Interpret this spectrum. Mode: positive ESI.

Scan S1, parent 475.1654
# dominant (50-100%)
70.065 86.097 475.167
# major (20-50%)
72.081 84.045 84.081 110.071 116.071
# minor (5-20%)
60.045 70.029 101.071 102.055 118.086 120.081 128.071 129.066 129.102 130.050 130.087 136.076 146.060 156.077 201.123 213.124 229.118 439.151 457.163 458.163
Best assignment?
Low-mass fragments fit 130.087 C6H12NO2+, 130.050 C5H8NO3+, 129.066 C5H9N2O2+, 128.071 C6H10NO2+, 120.081 C8H10N+, 118.086 C5H12NO2+, 116.071 C5H10NO2+, 102.055 C4H8NO2+, 101.071 C4H9N2O+, 86.097 C5H12N+, 84.081 C5H10N+, 84.045 C4H6NO+, 72.081 C4H10N+, 70.065 C4H8N+, 70.029 C3H4NO+, 60.045 C2H6NO+. Ranked ion formulas (unconfirmed): C18H27N4O11+, score 0.10. RT = 2.0 min

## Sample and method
Species: Mus musculus
Mass spectrometer: Q Exactive
Study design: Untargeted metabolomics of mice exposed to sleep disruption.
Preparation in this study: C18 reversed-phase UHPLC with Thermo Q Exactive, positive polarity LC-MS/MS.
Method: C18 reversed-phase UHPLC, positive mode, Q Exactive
Treatment: sleep disruption (group not specified)
Strain: C57BL/6N
Title: ONR MouseStudy
Accession: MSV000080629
